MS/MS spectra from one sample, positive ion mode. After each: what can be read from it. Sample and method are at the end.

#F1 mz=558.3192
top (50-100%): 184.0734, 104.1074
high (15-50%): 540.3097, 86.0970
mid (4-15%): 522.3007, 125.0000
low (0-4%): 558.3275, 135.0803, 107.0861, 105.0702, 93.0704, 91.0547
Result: A weak lead: LPC 20:5;O, C28H48NO8P, [M+H]+. RT 8.2 min.
Peak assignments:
m/z 540.3097 C28H47NO7P+
m/z 522.3007 C28H45NO6P+
m/z 184.0734 C5H15NO4P+
m/z 125.0000 C2H6O4P+
m/z 104.1074 C5H14NO+
m/z 86.0970 C5H12N+

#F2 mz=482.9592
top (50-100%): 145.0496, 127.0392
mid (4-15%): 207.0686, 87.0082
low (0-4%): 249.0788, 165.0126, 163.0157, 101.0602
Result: Fragments with one fitting formula: 145.0496 C6H9O4+, 127.0392 C6H7O3+, 87.0082 C3H3O3+. RT 8.3 min.

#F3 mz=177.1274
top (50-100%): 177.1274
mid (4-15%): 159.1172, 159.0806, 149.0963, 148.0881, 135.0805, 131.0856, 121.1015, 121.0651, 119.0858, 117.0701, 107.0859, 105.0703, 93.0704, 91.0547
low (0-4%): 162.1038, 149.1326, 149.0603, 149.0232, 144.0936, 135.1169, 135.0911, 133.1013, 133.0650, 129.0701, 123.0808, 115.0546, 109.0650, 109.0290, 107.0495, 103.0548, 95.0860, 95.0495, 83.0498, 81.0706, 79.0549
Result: The ion is C12H17O+. RT 8.3 min.
Peak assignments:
m/z 177.1274 precursor
m/z 159.1172 C12H15+
m/z 149.1326 C11H17+
m/z 149.0963 C10H13O+
m/z 148.0881 C10H12O+•
m/z 135.1169 C10H15+
m/z 135.0805 C9H11O+
m/z 133.1013 C10H13+
m/z 133.0650 C9H9O+
m/z 131.0856 C10H11+
m/z 129.0701 C10H9+
m/z 123.0808 C8H11O+
m/z 121.1015 C9H13+
m/z 121.0651 C8H9O+
m/z 119.0858 C9H11+
m/z 117.0701 C9H9+
m/z 115.0546 C9H7+
m/z 109.0650 C7H9O+
m/z 107.0859 C8H11+
m/z 107.0495 C7H7O+
m/z 105.0703 C8H9+
m/z 103.0548 C8H7+
m/z 95.0860 C7H11+
m/z 95.0495 C6H7O+
m/z 93.0704 C7H9+
m/z 91.0547 C7H7+
m/z 83.0498 C5H7O+
m/z 81.0706 C6H9+
m/z 79.0549 C6H7+

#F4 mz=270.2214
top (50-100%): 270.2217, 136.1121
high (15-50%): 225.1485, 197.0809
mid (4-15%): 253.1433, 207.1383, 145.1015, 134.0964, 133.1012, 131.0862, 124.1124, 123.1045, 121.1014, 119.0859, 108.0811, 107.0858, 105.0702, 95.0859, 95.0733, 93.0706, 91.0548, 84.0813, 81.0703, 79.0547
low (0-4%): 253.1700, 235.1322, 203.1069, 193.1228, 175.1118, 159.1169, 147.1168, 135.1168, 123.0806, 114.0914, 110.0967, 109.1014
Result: Ion C19H28N+, likely [M+H]+ of C19H27N; structure open. RT 8.4 min.
Peak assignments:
m/z 270.2217 precursor
m/z 145.1015 C11H13+
m/z 136.1121 C9H14N+
m/z 134.0964 C9H12N+
m/z 133.1012 C10H13+
m/z 131.0862 C10H11+
m/z 124.1124 C8H14N+
m/z 121.1014 C9H13+
m/z 119.0859 C9H11+
m/z 108.0811 C7H10N+
m/z 107.0858 C8H11+
m/z 105.0702 C8H9+
m/z 95.0859 C7H11+
m/z 93.0706 C7H9+
m/z 91.0548 C7H7+
m/z 84.0813 C5H10N+
m/z 81.0703 C6H9+
m/z 79.0547 C6H7+

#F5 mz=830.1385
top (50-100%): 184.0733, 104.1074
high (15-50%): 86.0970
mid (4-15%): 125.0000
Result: Fragments with one fitting formula: 104.1074 C5H14NO+, 86.0970 C5H12N+. RT 8.5 min.

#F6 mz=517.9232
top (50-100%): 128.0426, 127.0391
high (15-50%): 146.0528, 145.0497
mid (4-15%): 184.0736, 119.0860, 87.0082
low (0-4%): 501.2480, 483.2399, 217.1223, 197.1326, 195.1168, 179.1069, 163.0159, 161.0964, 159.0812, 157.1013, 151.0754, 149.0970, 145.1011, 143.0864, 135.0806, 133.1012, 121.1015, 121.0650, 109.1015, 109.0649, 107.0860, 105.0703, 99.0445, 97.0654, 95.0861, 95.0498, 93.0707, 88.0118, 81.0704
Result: Fragments with one fitting formula: 145.0497 C6H9O4+, 127.0391 C6H7O3+, 87.0082 C3H3O3+. RT 8.6 min.

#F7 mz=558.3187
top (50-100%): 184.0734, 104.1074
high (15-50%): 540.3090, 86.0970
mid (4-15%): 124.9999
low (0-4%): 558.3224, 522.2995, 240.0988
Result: A weak lead: LPC 20:5;O, C28H48NO8P, [M+H]+. RT 8.9 min.
Peak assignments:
m/z 558.3224 precursor
m/z 540.3090 C28H47NO7P+
m/z 184.0734 C5H15NO4P+
m/z 124.9999 C2H6O4P+
m/z 104.1074 C5H14NO+
m/z 86.0970 C5H12N+

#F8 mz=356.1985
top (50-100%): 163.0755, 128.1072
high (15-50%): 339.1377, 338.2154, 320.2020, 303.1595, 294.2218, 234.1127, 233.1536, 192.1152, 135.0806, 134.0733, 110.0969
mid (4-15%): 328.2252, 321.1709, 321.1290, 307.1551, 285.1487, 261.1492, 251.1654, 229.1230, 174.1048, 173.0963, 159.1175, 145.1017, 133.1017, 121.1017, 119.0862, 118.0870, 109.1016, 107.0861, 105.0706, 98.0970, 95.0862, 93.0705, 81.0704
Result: Fragments with one fitting formula: 159.1175 C12H15+, 145.1017 C11H13+, 135.0806 C9H11O+, 133.1017 C10H13+, 128.1072 C7H14NO+, 121.1017 C9H13+, 119.0862 C9H11+, 118.0870 C5H12NO2+, 110.0969 C7H12N+, 109.1016 C8H13+, 107.0861 C8H11+, 105.0706 C8H9+, 98.0970 C6H12N+, 95.0862 C7H11+, 93.0705 C7H9+, 81.0704 C6H9+. Formula candidates: C18H31NO4P+, score 0.11. RT 9.1 min.

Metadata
Source given for the study: environmental samples
Mass spectrometer: Q Exactive
Preparation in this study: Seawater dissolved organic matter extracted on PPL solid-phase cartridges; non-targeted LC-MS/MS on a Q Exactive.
Extract: PPL solid-phase extraction
Material: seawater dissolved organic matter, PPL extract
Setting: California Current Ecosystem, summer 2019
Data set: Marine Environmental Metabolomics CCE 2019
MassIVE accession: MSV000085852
